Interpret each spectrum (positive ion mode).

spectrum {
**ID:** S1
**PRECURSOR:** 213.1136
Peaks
(168.0753;12)
(167.0723;100) C9H11O3+
(165.0585;5)
(163.0771;12) C10H11O2+
(154.0632;7)
(152.0500;9)
(150.0660;8)
(149.0603;33) C9H9O2+
(135.0818;13) C9H11O+
(134.0395;7)
(123.0455;17) C7H7O2+
(122.0337;10)
(121.0646;5) C8H9O+
(120.0589;9)
(107.0509;35) C7H7O+
(106.0419;14)
(105.0722;10) C8H9+
(105.0365;81)
(103.0560;10) C8H7+
(95.0507;10) C6H7O+
(91.0560;13) C7H7+
(79.0556;13) C6H7+
}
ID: Likely formula C11H16O4 ([M+H]+, ion C11H17O4+). Confidence 0.84. It comes off at 2.5 min.
Structure candidates for C11H16O4 [M+H]+, most likely first: 4-(3-hydroxypropyl)-2,6-dimethoxyphenol, COc1cc(CCCO)cc(OC)c1O: 0.10 | 2-[2-hydroxyethoxy(phenyl)methoxy]ethanol, OCCOC(OCCO)c1ccccc1: 0.04 | something else: 0.86

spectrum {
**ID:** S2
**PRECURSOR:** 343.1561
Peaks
(341.1584;5)
(259.0484;4)
(235.0495;14)
(217.0394;12)
(199.0270;5)
(193.0535;7)
(164.0814;12)
(163.0763;95) C10H11O2+
(131.0048;5)
(106.0374;8)
(105.0348;100) C7H5O+
}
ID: Tentatively Di(propylene glycol) dibenzoate, CC(COCC(C)OC(=O)c1ccccc1)OC(=O)c1ccccc1 (C20H22O5, [M+H]+). Confidence 0.59. It comes off at 2.0 min.
Structure candidates for C20H22O5 [M+H]+, most likely first: Di(propylene glycol) dibenzoate, CC(COCC(C)OC(=O)c1ccccc1)OC(=O)c1ccccc1: 0.59 | 2-(2-benzoyloxypropoxy)propyl benzoate, CC(COC(=O)c1ccccc1)OCC(C)OC(=O)c1ccccc1: 0.11 | 3-(3-benzoyloxypropoxy)propyl benzoate, O=C(OCCCOCCCOC(=O)c1ccccc1)c1ccccc1: 0.10 | 2-(1-benzoyloxypropan-2-yloxy)propyl benzoate, CC(COC(=O)c1ccccc1)OC(C)COC(=O)c1ccccc1: 0.09 | something else: 0.11

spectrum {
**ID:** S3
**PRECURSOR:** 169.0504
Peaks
(169.0520;2) C8H9O4+ precursor
(154.0246;4)
(142.0583;5)
(141.0560;37) C7H9O3+
(126.0319;32)
(124.0171;7)
(112.0120;6)
(111.0442;2)
(111.0084;100) C5H3O3+
(109.0646;3)
(109.0296;5) C6H5O2+
(98.0361;2)
(97.0278;3)
(96.0227;3)
(84.9612;8)
(68.9994;12)
}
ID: Tentatively 2,6-Dimethoxyquinone, COC1=CC(=O)C=C(OC)C1=O (C8H8O4, [M+H]+). Confidence 0.60. It comes off at 1.8 min.
Structure candidates for C8H8O4 [M+H]+, most likely first: 2,6-Dimethoxyquinone, COC1=CC(=O)C=C(OC)C1=O: 0.60 | 2,5-Dimethoxy-1,4-benzoquinone, COC1=CC(=O)C(OC)=CC1=O: 0.14 | 4,5-dimethoxycyclohexa-3,5-diene-1,2-dione, COC1=CC(=O)C(=O)C=C1OC: 0.05 | 3,5-dimethoxycyclohexa-3,5-diene-1,2-dione, COC1=CC(=O)C(=O)C(OC)=C1: 0.04 | something else: 0.17

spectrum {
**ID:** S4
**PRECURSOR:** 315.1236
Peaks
(216.1231;9)
(159.0665;3)
(150.0641;11)
(149.0603;100) C9H9O2+
(106.0388;3)
(105.0344;39) C7H5O+
}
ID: Likely Diethylene glycol dibenzoate, O=C(OCCOCCOC(=O)c1ccccc1)c1ccccc1 or a close isomer (C18H18O5, [M+H]+). Confidence 0.89. It comes off at 1.6 min.
Structure candidates for C18H18O5 [M+H]+, most likely first: Diethylene glycol dibenzoate, O=C(OCCOCCOC(=O)c1ccccc1)c1ccccc1: 0.48 | something else: 0.52

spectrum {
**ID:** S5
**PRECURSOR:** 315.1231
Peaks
(150.0633;11)
(149.0602;100) C9H9O2+
(106.0376;4)
(105.0341;34) C7H5O+
}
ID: Likely Diethylene glycol dibenzoate, O=C(OCCOCCOC(=O)c1ccccc1)c1ccccc1 or a close isomer (C18H18O5, [M+H]+). Confidence 0.89. It comes off at 1.1 min.
Structure candidates for C18H18O5 [M+H]+, most likely first: Diethylene glycol dibenzoate, O=C(OCCOCCOC(=O)c1ccccc1)c1ccccc1: 0.48 | something else: 0.52

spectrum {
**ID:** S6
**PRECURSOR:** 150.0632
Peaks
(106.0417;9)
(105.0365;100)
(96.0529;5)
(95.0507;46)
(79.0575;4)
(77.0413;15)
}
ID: Ion formula C9H9O2+; adduct and structure open. The selected precursor is its M+1 isotope peak. It comes off at 1.7 min.

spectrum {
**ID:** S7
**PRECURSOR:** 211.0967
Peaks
(167.0706;8) C9H11O3+
(165.0548;12) C9H9O3+
(151.0398;50) C8H7O3+
(150.0659;9)
(150.0313;6)
(149.0601;50) C9H9O2+
(135.0431;10) C8H7O2+
(133.0298;5) C8H5O2+
(123.0446;4) C7H7O2+
(121.0657;4) C8H9O+
(112.0379;5)
(111.0438;6) C6H7O2+
(110.0378;6)
(108.0195;6)
(107.0855;4) C8H11+
(107.0505;7) C7H7O+
(106.0393;8)
(105.0714;4) C8H9+
(105.0342;100) C7H5O+
(95.0502;10) C6H7O+
(91.0550;5) C7H7+
(77.0394;5) C6H5+
}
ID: [M+H]+ of C11H14O4; a weak lead is 2-(2-Hydroxyethoxy)ethyl benzoate, O=C(OCCOCCO)c1ccccc1 or something close to it. Confidence 0.51. It comes off at 0.9 min.
Structure candidates for C11H14O4 [M+H]+, most likely first: 2-(2-Hydroxyethoxy)ethyl benzoate, O=C(OCCOCCO)c1ccccc1: 0.38 | something else: 0.62

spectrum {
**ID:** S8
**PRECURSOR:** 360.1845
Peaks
(285.0664;5)
(215.0656;4)
(208.0978;8) C11H14NO3+
(191.0744;10)
(167.0714;48) C9H11O3+
(165.0866;4)
(164.0813;11)
(163.0764;100) C10H11O2+
(106.0391;5)
(105.0344;62) C7H5O+
}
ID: Tentative composition C20H26NO5+. A better scan would help confirm this. Confidence 0.59. It comes off at 2.4 min.

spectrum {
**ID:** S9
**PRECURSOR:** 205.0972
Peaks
(188.0715;18) C11H10NO2+
(171.0638;3)
(170.0605;20) C11H8NO+
(160.0765;3)
(159.0924;17) C10H11N2+ tryptophan immonium
(155.0612;5) C10H7N2+
(147.0629;8)
(146.0604;99) C9H8NO+
(145.0840;5)
(144.0806;50) C10H10N+
(143.0732;46)
(142.0656;24) C10H8N+
(133.0866;3)
(132.0812;31) C9H10N+
(131.0706;3)
(130.0654;15) C9H8N+ indolylmethyl (quinolinium)
(119.0687;8)
(118.0653;100) C8H8N+
(117.0579;16)
(116.0598;3)
(115.0534;19) C9H7+
(91.0549;8) C7H7+
}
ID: Likely Tryptophan, NC(Cc1c[nH]c2ccccc12)C(=O)O (C11H12N2O2, [M+H]+). Confidence 0.72. It comes off at 0.9 min.
Structure candidates for C11H12N2O2 [M+H]+, most likely first: Tryptophan, NC(Cc1c[nH]c2ccccc12)C(=O)O: 0.72 | something else: 0.28

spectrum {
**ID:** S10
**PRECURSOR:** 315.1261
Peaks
(150.0647;9)
(149.0612;100) C9H9O2+
(128.1075;3)
(123.1177;8)
(106.0383;4)
(105.0348;35) C7H5O+
(102.0926;14)
}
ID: Likely Diethylene glycol dibenzoate, O=C(OCCOCCOC(=O)c1ccccc1)c1ccccc1 or a close isomer (C18H18O5, [M+H]+). Confidence 0.88. It comes off at 2.4 min.
Structure candidates for C18H18O5 [M+H]+, most likely first: Diethylene glycol dibenzoate, O=C(OCCOCCOC(=O)c1ccccc1)c1ccccc1: 0.48 | something else: 0.52

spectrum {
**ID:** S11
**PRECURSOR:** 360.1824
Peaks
(259.0508;6)
(237.0563;5)
(235.0504;62)
(218.0464;7) C11H8NO4+
(217.0390;38)
(199.0268;16)
(197.0129;5)
(193.0498;7) C10H9O4+
(181.0189;6)
(167.0697;7) C9H11O3+
(164.0802;10)
(163.0760;100) C10H11O2+
(105.0349;61) C7H5O+
}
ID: Tentative composition C20H26NO5+. A better scan would help confirm this. Confidence 0.88. It comes off at 1.9 min.

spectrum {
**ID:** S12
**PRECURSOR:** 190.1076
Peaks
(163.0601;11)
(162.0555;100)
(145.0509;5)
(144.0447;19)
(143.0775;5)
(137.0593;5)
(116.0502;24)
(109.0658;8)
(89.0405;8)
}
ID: Tentative composition C8H16NO4+. A better scan would help confirm this. Much of the strong signal is not assigned to this ion. It comes off at 1.3 min.

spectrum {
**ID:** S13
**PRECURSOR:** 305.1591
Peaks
(305.1587;100) C12H26NaO7+ precursor
(241.0864;1)
(235.0485;1)
(217.0363;1)
(215.0239;1)
(197.0123;1)
(181.0642;1)
(155.0347;1)
(153.0672;1)
(138.0633;1)
(137.0605;26) C8H9O2+
(123.0805;1)
(123.0457;1)
(122.0368;2)
(105.0339;2) C7H5O+
}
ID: Likely Hexaethylene glycol, OCCOCCOCCOCCOCCOCCO (C12H26O7, [M+Na]+). This ion alone may not settle the call. Confidence 0.74. It comes off at 2.1 min.

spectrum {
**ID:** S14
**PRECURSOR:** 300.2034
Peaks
(219.0589;7)
(215.0657;6)
(215.0213;6)
(211.1105;6)
(197.0119;5)
(177.1152;5)
(161.0681;5)
(153.0682;9)
(149.0616;10) C9H9O2+
(141.1019;15)
(138.0649;5)
(137.0614;100) C8H9O2+
(133.0868;23) C6H13O3+
(122.0371;11)
(105.0349;7) C7H5O+
(89.0615;41) C4H9O2+
}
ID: Likely Hexaethylene glycol, OCCOCCOCCOCCOCCOCCO (C12H26O7, [M+NH4]+). A better scan would help confirm this. Confidence 0.77. It comes off at 2.1 min.
Structure candidates for C12H26O7 [M+NH4]+, most likely first: Hexaethylene glycol, OCCOCCOCCOCCOCCOCCO: 0.77 | something else: 0.23

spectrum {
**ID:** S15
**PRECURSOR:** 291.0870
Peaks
(215.0261;3)
(207.0656;12) C11H11O4+
(189.0570;9) C11H9O3+
(179.0719;8) C10H11O3+
(177.0574;3)
(165.0548;9) C9H9O3+
(161.0590;18) C10H9O2+
(151.0378;3)
(147.0442;34) C9H7O2+
(143.0486;7) C10H7O+
(140.0430;7)
(139.0393;100) C7H7O3+
(137.0590;3)
(135.0463;3)
(131.0516;3)
(124.0479;4)
(123.0448;68) C7H7O2+
(119.0485;4)
(115.0542;3)
(111.0430;4)
(105.0714;3)
(105.0334;4) C7H5O+
}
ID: Likely epicatechin, Oc1cc(O)c2c(c1)OC(c1ccc(O)c(O)c1)C(O)C2 (C15H14O6, [M+H]+). Confidence 0.82. It comes off at 1.6 min.
Structure candidates for C15H14O6 [M+H]+, most likely first: epicatechin, Oc1cc(O)c2c(c1)OC(c1ccc(O)c(O)c1)C(O)C2: 0.82 | something else: 0.18

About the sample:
Organism or sample type: Homo sapiens
Instrument: maXis
Preparation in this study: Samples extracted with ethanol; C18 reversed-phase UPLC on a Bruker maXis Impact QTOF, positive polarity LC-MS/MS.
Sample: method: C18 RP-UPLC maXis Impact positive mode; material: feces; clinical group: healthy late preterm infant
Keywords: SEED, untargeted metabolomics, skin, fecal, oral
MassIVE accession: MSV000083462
